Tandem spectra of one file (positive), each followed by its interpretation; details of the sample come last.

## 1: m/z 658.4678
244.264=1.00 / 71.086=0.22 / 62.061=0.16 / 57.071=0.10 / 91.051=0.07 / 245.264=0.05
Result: Fragments with one fitting formula: 71.086 C5H11+, 62.061 C2H8NO+, 57.071 C4H9+. Tentative formulas, best first: C37H65NNaO7+ (score 0.15, explains 89%). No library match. RT 1532 s.

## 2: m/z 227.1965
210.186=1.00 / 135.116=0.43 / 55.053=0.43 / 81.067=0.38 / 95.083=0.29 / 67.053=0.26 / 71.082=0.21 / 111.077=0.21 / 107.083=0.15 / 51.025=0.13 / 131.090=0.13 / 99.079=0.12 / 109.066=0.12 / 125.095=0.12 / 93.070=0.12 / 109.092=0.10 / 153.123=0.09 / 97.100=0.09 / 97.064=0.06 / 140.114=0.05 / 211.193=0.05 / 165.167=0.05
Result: No formula scored well. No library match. RT 1520 s.

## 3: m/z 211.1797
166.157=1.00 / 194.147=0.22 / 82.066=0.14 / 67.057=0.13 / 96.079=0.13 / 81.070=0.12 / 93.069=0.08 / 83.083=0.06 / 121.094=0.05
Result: Mass differences fit CH3NO to 166.157. Fragments with one fitting formula: 82.066 C5H8N+, 81.070 C6H9+. Tentative formulas, best first: C12H23N2O+ (score 0.19, explains 55%). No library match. RT 1175 s.

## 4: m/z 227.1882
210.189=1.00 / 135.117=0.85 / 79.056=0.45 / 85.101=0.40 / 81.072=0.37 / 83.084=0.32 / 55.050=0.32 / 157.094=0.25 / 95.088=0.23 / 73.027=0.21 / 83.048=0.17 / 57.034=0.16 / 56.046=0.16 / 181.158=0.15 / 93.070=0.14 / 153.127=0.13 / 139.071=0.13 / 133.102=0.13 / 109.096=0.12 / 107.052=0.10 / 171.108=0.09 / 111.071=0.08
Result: No formula scored well. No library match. RT 1522 s.

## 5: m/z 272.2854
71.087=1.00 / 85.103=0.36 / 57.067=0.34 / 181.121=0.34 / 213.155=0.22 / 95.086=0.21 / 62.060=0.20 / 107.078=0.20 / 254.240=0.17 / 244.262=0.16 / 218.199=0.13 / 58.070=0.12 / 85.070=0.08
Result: Fragments with one fitting formula: 62.060 C2H8NO+. No formula scored well. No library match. RT 1643 s.

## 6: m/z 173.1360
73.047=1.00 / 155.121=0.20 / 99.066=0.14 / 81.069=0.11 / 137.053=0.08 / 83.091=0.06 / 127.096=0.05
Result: Reads as siloxane background ion. RT 1564 s.

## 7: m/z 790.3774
105.069=1.00 = C8H9+ / 121.063=0.32 = C8H9O+ / 69.030=0.23 / 99.037=0.20 / 91.051=0.19 / 147.061=0.15 / 111.047=0.07 / 398.655=0.06 / 129.053=0.06 = C6H9O3+ / 55.055=0.06 = C4H7+
Result: Ion formula probably C44H56NO12+. Another ion of the same compound would help confirm this. RT 1455 s.

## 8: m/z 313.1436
91.054=1.00 = C7H7+ / 149.023=0.30 = C8H5O3+ loss of C11H16O / 55.054=0.10 = C4H7+ / 272.285=0.08 / 95.081=0.05 / 65.035=0.05 / 67.050=0.04
Result: Likely Benzyl butyl phthalate, CCCCOC(=O)c1ccccc1C(=O)OCc1ccccc1 or a close isomer (C19H20O4, [M+H]+). Likely class: Benzene and substituted derivatives. RT 1628 s.
Chance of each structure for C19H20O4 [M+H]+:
0.83 Benzyl butyl phthalate, CCCCOC(=O)c1ccccc1C(=O)OCc1ccccc1
0.17 other

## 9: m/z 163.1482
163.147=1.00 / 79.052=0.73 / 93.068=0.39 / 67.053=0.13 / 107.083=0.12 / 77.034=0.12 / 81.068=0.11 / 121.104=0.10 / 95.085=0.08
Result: Ion formula probably C12H19+. This scan alone may not settle the call. Some main peaks are unassigned, so the spectrum may be mixed. RT 1207 s.

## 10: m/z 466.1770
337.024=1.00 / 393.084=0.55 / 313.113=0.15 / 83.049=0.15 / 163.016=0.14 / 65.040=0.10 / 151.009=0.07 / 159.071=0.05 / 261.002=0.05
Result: Fragments with one fitting formula: 65.040 C5H5+. No formula scored well. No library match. RT 1368 s.

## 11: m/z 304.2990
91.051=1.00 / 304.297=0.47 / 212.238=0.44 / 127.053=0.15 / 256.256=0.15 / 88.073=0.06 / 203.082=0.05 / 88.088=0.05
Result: Ion formula probably C21H38N+. Some main peaks are unassigned, so the spectrum may be mixed. RT 1640 s.

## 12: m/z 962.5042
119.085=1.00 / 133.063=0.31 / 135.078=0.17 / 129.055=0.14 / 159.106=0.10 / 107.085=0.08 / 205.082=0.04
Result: Fragments with one fitting formula: 119.085 C9H11+, 107.085 C8H11+. No formula scored well. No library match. RT 1528 s.

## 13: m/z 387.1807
105.070=1.00 = C8H9+ / 121.065=0.33 = C8H9O+ / 93.071=0.12 / 77.036=0.11 / 129.050=0.11 / 69.033=0.10 = C4H5O+ / 91.049=0.06 / 119.050=0.05 / 55.054=0.05 = C4H7+ / 57.038=0.04
Result: C22H27O6+; most likely C22H26O6 as [M+H]+. No structure assigned. This scan alone may not settle the call. RT 1452 s.
Chance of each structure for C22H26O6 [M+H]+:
0.46 Cc1ccc(C2OC3COC(c4ccc(C)cc4)OC3C(C(O)CO)O2)cc1
0.05 Cc1ccc(C2OCC(C3OC(c4ccc(C)cc4)OC3C(O)CO)O2)cc1
0.03 Cc1ccc(C2OCC(C(O)C(O)C3COC(c4ccc(C)cc4)O3)O2)cc1
0.46 other

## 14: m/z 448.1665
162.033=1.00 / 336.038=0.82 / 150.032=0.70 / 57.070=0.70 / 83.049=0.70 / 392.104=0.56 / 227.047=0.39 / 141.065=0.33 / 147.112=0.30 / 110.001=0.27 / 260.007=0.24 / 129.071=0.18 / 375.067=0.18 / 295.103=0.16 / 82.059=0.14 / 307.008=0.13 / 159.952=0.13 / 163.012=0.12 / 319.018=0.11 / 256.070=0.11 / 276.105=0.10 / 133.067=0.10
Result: Mass differences fit C4H8 to 392.104. Fragments with one fitting formula: 57.070 C4H9+. No formula scored well. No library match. RT 1518 s.

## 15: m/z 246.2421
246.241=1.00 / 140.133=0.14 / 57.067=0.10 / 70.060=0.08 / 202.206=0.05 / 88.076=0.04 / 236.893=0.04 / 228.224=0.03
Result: Ion formula probably C14H32NO2+. RT 1246 s.

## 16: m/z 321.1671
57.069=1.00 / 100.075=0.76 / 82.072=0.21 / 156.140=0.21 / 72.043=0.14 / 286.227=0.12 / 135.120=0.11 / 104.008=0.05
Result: Fragments with one fitting formula: 72.043 C3H6NO+, 57.069 C4H9+. Tentative formulas, best first: C13H25N2O7+ (score 0.11, explains 55%). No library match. RT 1637 s.

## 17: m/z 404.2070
105.070=1.00 = C8H9+ / 121.063=0.71 = C8H9O+ / 129.053=0.41 = C6H9O3+ / 119.040=0.26 / 93.072=0.16 / 85.031=0.14 / 69.035=0.13 / 61.028=0.13 = C2H5O2+ / 105.025=0.12 / 53.036=0.09 / 111.039=0.08 / 83.045=0.05
Result: Ion formula probably C22H30NO6+. Another ion of the same compound would help confirm this. RT 1456 s.

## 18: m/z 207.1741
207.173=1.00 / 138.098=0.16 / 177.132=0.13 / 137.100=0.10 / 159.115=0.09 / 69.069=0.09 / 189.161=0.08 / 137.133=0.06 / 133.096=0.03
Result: Ion formula probably C14H23O+. RT 1617 s.

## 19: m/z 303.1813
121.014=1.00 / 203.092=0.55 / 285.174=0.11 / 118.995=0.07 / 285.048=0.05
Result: Tentative formulas, best first: C16H23N4O2+ (score 0.38, explains 64%). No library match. RT 1632 s.

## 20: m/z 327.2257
310.199=1.00 = C17H28NO4+ loss of NH3 / 136.116=0.18 / 141.124=0.13 / 292.189=0.10 = C17H26NO3+ loss of H2O + NH3 / 119.079=0.10 / 168.131=0.10 / 126.982=0.08 / 236.188=0.07 / 121.093=0.06 / 131.087=0.05
Result: Ion formula probably C17H31N2O4+. This scan alone may not settle the call. RT 1119 s.

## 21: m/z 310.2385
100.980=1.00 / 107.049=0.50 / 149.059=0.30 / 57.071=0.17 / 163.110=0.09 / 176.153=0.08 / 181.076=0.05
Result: Ion formula probably C18H32NO3+. Some main peaks are unassigned, so the spectrum may be mixed. RT 1644 s.

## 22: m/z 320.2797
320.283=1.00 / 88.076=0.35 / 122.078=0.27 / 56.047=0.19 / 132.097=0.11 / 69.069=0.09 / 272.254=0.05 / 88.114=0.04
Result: Fragments with one fitting formula: 88.076 C4H10NO+, 69.069 C5H9+. No formula scored well. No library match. RT 1448 s.

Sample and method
Organism: Vibrio cholerae
Instrument: 6530A Q-TOF LC/MS
Preparation in this study: Cells washed with PBS, extracted with methanol:acetonitrile:ethyl acetate (1:1:1) by sonication, resuspended in water:acetonitrile 80:20. Nano-LC C18 with Q-TOF 6530 in positive mode, data-dependent MS2.
Strain: O1 El Tor A1552 smooth variant
Medium: Lysogeny Broth
Project: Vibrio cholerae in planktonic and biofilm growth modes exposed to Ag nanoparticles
Tags: vibrio cholerae, silver nanoparticles, planktonic, biofilm
